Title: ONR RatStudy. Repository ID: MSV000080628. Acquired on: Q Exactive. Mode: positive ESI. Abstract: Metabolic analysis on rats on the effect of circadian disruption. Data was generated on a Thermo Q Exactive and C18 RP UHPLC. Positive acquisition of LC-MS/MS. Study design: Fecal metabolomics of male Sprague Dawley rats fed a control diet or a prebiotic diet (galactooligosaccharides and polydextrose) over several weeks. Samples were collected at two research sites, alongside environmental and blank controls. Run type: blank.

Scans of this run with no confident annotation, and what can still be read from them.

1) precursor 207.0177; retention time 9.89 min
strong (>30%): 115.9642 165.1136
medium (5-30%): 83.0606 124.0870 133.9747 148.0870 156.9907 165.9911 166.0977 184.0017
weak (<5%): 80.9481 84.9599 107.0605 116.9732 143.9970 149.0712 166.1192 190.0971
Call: Likely inorganic or metal-containing ion. This scan alone may not settle the call. Confidence 0.76.

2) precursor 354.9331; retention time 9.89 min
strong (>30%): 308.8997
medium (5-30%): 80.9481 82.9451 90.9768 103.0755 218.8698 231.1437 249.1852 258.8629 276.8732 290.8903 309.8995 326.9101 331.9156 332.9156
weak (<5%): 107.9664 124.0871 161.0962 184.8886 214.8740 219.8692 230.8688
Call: Likely inorganic or metal-containing ion. Confidence 0.80.

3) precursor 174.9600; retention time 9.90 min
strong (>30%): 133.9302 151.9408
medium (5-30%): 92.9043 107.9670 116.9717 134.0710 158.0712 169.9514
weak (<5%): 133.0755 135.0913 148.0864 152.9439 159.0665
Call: Likely inorganic or metal-containing ion. Confidence 0.80.

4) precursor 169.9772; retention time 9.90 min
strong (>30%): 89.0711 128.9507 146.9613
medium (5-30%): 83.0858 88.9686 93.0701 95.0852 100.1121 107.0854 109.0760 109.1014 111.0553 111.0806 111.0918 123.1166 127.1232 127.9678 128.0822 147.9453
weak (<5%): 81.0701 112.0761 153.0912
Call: Likely inorganic or metal-containing ion. This scan alone may not settle the call. Confidence 0.78.

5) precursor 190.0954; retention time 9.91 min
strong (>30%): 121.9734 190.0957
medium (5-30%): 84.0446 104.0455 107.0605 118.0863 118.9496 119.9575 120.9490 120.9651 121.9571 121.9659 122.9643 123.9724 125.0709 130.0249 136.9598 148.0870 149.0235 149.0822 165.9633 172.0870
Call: Formula: undetermined. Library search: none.

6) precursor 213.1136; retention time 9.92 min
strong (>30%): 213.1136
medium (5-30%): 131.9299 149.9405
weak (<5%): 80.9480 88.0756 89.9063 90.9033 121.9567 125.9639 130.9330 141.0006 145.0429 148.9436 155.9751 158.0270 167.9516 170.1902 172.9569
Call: Likely inorganic or metal-containing ion. Confidence 0.80.

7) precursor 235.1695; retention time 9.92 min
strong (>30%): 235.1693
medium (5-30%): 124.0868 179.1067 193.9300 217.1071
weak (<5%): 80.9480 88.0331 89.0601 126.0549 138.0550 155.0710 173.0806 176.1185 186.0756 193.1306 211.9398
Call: Neutral losses: C4H8 to 179.1067. Ion formula probably C15H23O2+. This scan alone may not settle the call.

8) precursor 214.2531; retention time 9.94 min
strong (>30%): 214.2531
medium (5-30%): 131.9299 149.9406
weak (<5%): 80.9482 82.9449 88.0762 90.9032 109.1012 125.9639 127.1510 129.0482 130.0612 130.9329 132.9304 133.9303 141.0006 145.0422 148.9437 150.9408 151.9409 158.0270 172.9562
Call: Ion formula probably C14H32N+.

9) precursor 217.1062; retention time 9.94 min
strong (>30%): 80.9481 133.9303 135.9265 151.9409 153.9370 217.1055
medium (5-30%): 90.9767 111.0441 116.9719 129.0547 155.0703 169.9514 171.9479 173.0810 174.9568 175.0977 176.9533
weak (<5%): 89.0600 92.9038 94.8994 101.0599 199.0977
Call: Likely inorganic or metal-containing ion. Confidence 0.80.

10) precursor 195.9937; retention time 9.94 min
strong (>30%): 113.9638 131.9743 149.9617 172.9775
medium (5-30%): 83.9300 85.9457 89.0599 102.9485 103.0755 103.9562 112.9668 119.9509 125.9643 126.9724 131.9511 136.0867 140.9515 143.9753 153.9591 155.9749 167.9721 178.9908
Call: Likely inorganic or metal-containing ion. Confidence 0.80.

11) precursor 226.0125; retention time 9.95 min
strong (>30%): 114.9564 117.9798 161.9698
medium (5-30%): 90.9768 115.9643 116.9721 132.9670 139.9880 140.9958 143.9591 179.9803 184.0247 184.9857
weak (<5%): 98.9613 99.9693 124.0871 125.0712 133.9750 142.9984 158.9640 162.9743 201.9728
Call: Likely inorganic or metal-containing ion. Confidence 0.80.

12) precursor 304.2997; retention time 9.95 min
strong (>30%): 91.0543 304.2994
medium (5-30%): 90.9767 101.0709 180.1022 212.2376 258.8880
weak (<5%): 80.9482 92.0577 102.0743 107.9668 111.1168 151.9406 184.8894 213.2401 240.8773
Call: Benzododecinium, CCCCCCCCCCCC[N+](C)(C)Cc1ccccc1 or a close isomer (C21H38N, [M]+). Likely class: Benzene and substituted derivatives. This scan alone may not settle the call. Confidence 0.91.
Candidates for C21H38N [M]+, with the chance of each: Benzododecinium, CCCCCCCCCCCC[N+](C)(C)Cc1ccccc1, p=91%; something else, p=9%

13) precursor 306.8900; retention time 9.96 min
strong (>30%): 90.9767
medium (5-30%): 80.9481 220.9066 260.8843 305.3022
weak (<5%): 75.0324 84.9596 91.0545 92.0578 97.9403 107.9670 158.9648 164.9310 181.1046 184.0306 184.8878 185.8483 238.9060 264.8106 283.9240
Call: Likely inorganic or metal-containing ion. Confidence 0.80.

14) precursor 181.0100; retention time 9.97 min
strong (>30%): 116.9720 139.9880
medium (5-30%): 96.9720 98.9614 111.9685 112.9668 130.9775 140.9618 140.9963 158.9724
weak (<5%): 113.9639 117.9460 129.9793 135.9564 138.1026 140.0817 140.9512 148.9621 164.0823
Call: Likely inorganic or metal-containing ion. This scan alone may not settle the call. Confidence 0.76.

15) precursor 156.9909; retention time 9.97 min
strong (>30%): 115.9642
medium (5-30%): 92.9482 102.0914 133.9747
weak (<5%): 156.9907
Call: Likely inorganic or metal-containing ion. This scan alone may not settle the call. Confidence 0.77.

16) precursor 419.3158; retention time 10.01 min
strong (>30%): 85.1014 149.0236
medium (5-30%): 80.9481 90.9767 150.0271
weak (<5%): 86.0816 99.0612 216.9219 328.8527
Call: Peaks explained: 149.0236 C8H5O3+, 85.1014 C6H13+. [M+H]+ of C26H42O4; a weak lead is Diisononyl phthalate, CC(C)CCCCCCOC(=O)c1ccccc1C(=O)OCCCCCCC(C)C or something close to it. Likely class: Benzene and substituted derivatives. Confidence 0.64.
Candidates for C26H42O4 [M+H]+, with the chance of each: Diisononyl phthalate, CC(C)CCCCCCOC(=O)c1ccccc1C(=O)OCCCCCCC(C)C, p=64%; Bis(3,5,5-trimethylhexyl) phthalate, CC(CCOC(=O)c1ccccc1C(=O)OCCC(C)CC(C)(C)C)CC(C)(C)C, p=4%; something else, p=32%

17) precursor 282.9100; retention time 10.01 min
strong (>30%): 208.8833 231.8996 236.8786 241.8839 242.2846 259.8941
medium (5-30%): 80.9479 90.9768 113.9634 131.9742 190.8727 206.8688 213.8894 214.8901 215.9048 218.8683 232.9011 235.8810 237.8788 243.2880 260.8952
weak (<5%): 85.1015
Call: Likely inorganic or metal-containing ion. Confidence 0.80.

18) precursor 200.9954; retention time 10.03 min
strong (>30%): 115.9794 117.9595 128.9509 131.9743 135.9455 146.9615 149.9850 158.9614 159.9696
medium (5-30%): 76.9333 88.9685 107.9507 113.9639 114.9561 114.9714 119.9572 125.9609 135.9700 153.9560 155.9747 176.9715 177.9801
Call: Likely inorganic or metal-containing ion. Confidence 0.80.

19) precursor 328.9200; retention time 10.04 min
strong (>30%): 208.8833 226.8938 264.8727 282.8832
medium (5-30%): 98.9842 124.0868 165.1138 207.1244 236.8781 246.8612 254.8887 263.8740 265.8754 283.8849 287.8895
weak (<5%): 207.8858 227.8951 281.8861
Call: Likely inorganic or metal-containing ion. Confidence 0.80.

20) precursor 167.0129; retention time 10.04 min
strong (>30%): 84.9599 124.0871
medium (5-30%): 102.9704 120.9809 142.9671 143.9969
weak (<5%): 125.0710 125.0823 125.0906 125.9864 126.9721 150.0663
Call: Probably not a sample metabolite as such: calcium adduct ion, CaC5H7N2O2+. Confidence 0.89.

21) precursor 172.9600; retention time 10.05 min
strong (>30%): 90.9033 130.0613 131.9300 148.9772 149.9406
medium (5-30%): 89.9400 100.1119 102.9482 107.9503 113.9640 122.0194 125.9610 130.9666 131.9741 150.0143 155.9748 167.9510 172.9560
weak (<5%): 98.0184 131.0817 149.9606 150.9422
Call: Likely inorganic or metal-containing ion. Confidence 0.80.

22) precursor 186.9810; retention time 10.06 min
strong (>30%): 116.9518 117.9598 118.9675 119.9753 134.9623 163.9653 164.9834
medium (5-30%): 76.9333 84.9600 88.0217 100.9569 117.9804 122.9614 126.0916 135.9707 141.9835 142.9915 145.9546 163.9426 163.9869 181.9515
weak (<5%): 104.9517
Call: Likely inorganic or metal-containing ion. Confidence 0.80.
